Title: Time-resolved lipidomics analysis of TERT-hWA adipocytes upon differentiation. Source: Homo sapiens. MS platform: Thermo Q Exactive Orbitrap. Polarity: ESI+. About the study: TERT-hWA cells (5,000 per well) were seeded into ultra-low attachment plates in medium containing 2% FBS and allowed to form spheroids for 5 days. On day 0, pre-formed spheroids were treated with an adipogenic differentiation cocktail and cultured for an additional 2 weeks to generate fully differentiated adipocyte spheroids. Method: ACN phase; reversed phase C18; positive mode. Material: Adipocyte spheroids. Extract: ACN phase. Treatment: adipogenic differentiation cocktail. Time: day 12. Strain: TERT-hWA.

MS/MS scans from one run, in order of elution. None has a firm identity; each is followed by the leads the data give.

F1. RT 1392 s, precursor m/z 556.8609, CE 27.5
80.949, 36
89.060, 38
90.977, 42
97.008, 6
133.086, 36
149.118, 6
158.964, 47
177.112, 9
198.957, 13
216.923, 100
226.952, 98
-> Reads as inorganic or metal-containing ion. Estimated probability 0.80.

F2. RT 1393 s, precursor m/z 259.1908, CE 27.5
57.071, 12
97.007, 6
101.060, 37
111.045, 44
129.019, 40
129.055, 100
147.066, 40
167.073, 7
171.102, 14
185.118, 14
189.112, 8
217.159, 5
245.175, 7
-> C14H27O4+; most likely C14H26O4 as [M+H]+. No structure assigned. Class: Fatty Acyls. Estimated probability 1.00.
Peak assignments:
245.175: C13H25O4+ (loss of CH2)
189.112: C9H17O4+ (loss of C5H10)
185.118: C10H17O3+ (loss of C4H10O)
171.102: C9H15O3+ (loss of C5H12O)
147.066: C6H11O4+ (loss of C8H16)
129.055: C6H9O3+ (loss of C8H18O)
111.045: C6H7O2+ (loss of C8H20O2)
101.060: C5H9O2+ (loss of C9H18O2)
57.071: C4H9+
Ranked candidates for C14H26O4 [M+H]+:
Diisobutyl adipate, CC(C)COC(=O)CCCCC(=O)OCC(C)C 0.30
dibutyladipate, CCCCOC(=O)CCCCC(=O)OCCCC 0.21
not listed 0.49

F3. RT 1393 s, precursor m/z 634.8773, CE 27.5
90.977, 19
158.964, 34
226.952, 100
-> Reads as inorganic or metal-containing ion. Estimated probability 0.80.

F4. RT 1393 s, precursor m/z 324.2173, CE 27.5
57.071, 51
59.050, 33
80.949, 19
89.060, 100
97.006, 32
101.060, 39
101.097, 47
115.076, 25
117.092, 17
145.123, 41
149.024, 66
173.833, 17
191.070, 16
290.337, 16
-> Tentatively Dipentyl phthalate, CCCCCOC(=O)c1ccccc1C(=O)OCCCCC or a related isomer (C18H26O4, [M+NH4]+). Estimated probability 0.56.
Peak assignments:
149.024: C8H5O3+ (loss of C10H25NO)
145.123: C8H17O2+ (loss of C10H13NO2)
117.092: C6H13O2+
115.076: C6H11O2+
101.097: C6H13O+
101.060: C5H9O2+
59.050: C3H7O+
57.071: C4H9+

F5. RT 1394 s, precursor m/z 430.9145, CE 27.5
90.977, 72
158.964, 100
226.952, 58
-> Probably not a sample metabolite as such: salt cluster ion, C6H6O12Na7+. Estimated probability 0.84.

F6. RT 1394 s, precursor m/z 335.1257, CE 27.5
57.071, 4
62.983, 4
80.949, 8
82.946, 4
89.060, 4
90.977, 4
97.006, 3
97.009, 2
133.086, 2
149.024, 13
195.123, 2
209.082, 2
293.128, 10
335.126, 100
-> The ion is C19H20NaO4+. This ion alone may not settle the call.

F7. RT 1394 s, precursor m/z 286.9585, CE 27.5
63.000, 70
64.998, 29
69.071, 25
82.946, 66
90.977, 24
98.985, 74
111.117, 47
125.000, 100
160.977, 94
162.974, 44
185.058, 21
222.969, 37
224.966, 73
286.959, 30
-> [M+H]+ of C6H12Cl3O4P: Tris(2-chloroethyl) phosphate, O=P(OCCCl)(OCCCl)OCCCl. What was isolated is the M+2 isotope of that ion. Estimated probability 0.92.

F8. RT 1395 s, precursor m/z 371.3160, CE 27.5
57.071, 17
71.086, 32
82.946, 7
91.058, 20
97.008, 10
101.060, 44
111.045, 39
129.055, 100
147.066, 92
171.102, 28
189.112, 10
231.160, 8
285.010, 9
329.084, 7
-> Likely Di(2-ethylhexyl) adipate, CCCCC(CC)COC(=O)CCCCC(=O)OCC(CC)CCCC (C22H42O4, [M+H]+). Class: Fatty Acyls. Estimated probability 0.85.
Peak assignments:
231.160: C12H23O4+ (loss of C10H20)
189.112: C9H17O4+ (loss of C13H26)
171.102: C9H15O3+
147.066: C6H11O4+
129.055: C6H9O3+
111.045: C6H7O2+
101.060: C5H9O2+
71.086: C5H11+
57.071: C4H9+ (*CCCC)
Ranked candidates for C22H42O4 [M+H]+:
Di(2-ethylhexyl) adipate, CCCCC(CC)COC(=O)CCCCC(=O)OCC(CC)CCCC 0.85
not listed 0.15

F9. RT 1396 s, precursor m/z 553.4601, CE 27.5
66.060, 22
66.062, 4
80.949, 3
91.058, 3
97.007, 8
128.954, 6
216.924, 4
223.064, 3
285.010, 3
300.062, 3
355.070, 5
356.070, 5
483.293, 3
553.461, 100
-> The ion is C35H62NaO3+. This ion alone may not settle the call.

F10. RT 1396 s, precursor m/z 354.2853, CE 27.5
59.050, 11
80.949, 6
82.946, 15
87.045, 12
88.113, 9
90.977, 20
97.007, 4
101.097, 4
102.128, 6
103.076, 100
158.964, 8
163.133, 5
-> [M+NH4]+ of C17H36O6; best candidate, uncertain: CCCCOCCOCCOCOCCOCCOCCCC. Estimated probability 0.61.
Peak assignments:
163.133: C8H19O3+ (loss of C9H21NO3)
103.076: C5H11O2+
101.097: C6H13O+
87.045: C4H7O2+
59.050: C3H7O+
Ranked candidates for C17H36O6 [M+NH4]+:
CCCCOCCOCCOCOCCOCCOCCCC 0.61
not listed 0.39

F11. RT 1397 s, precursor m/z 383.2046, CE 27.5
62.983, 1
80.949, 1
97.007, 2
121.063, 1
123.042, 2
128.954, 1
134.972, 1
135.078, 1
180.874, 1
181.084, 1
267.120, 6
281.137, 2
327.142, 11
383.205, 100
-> Likely Tributyl citrate, CCCCOC(=O)CC(O)(CC(=O)OCCCC)C(=O)OCCCC (C18H32O7, [M+Na]+). Estimated probability 0.84.
Peak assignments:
383.205: precursor
327.142: C14H24NaO7+ (loss of C4H8)
281.137: C13H22NaO5+ (loss of C5H10O2)
267.120: C12H20NaO5+ (loss of C6H12O2)
181.084: C8H14NaO3+
135.078: C7H12NaO+
123.042: C5H8NaO2+
121.063: C6H10NaO+
Ranked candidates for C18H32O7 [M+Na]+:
Tributyl citrate, CCCCOC(=O)CC(O)(CC(=O)OCCCC)C(=O)OCCCC 0.84
tris(2-methylpropyl) 2-hydroxypropane-1,2,3-tricarboxylate, CC(C)COC(=O)CC(O)(CC(=O)OCC(C)C)C(=O)OCC(C)C 0.05
not listed 0.11

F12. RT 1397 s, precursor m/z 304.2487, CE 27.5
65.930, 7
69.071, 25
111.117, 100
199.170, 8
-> Likely 2,2,4-Trimethyl-1,3-pentadienol diisobutyrate, CC(C)C(=O)OCC(C)(C)C(OC(=O)C(C)C)C(C)C (C16H30O4, [M+NH4]+). Class: Carboxylic acids and derivatives. Estimated probability 0.88.
Peak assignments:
199.170: C12H23O2+ (loss of C4H11NO2)
111.117: C8H15+ (loss of C8H19NO4)
69.071: C5H9+
Ranked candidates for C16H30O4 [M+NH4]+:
2,2,4-Trimethyl-1,3-pentadienol diisobutyrate, CC(C)C(=O)OCC(C)(C)C(OC(=O)C(C)C)C(C)C 0.88
(3-butanoyloxy-2,2,4-trimethylpentyl) butanoate, CCCC(=O)OCC(C)(C)C(OC(=O)CCC)C(C)C 0.04
not listed 0.08

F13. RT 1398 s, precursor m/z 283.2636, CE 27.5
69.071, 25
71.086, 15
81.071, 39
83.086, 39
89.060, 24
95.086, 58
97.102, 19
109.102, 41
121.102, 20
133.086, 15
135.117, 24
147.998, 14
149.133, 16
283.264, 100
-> C18H35O2+; most likely C18H34O2 as [M+H]+. No structure assigned. Estimated probability 0.80.
Peak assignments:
283.264: precursor
149.133: C11H17+ (loss of C7H18O2)
135.117: C10H15+ (loss of C8H20O2)
121.102: C9H13+ (loss of C9H22O2)
109.102: C8H13+ (loss of C10H22O2)
97.102: C7H13+ (loss of C11H22O2)
95.086: C7H11+ (loss of C11H24O2)
83.086: C6H11+
81.071: C6H9+
71.086: C5H11+
69.071: C5H9+

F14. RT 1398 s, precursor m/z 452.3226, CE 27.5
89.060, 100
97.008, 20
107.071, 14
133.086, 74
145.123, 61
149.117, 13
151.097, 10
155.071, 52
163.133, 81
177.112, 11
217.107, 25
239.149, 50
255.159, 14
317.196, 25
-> Likely Bis[2-(2-butoxyethoxy)ethyl] hexandioate, CCCCOCCOCCOC(=O)CCCCC(=O)OCCOCCOCCCC (C22H42O8, [M+NH4]+). Estimated probability 0.71.
Peak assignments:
239.149: C10H23O6+
217.107: C10H17O5+
177.112: C8H17O4+
163.133: C8H19O3+ (*OCCOCCOCCCC)
155.071: C8H11O3+
151.097: C6H15O4+
149.117: C7H17O3+
145.123: C8H17O2+ (*CCOCCOCCCC)
133.086: C6H13O3+
107.071: C4H11O3+
89.060: C4H9O2+
Ranked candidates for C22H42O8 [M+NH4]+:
Bis[2-(2-butoxyethoxy)ethyl] hexandioate, CCCCOCCOCCOC(=O)CCCCC(=O)OCCOCCOCCCC 0.71
not listed 0.29

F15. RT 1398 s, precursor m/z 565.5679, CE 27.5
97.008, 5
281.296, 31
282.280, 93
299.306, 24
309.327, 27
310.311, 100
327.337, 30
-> Likely N-[2-(hexadecanoylamino)ethyl]octadecanamide, CCCCCCCCCCCCCCCCCC(=O)NCCNC(=O)CCCCCCCCCCCCCCC or a close isomer (C36H72N2O2, [M+H]+). Estimated probability 0.72.
Peak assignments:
327.337: C20H43N2O+
310.311: C20H40NO+
309.327: C20H41N2+
299.306: C18H39N2O+
282.280: C18H36NO+
281.296: C18H37N2+
Ranked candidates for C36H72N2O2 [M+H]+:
N-[2-(hexadecanoylamino)ethyl]octadecanamide, CCCCCCCCCCCCCCCCCC(=O)NCCNC(=O)CCCCCCCCCCCCCCC 0.72
not listed 0.28
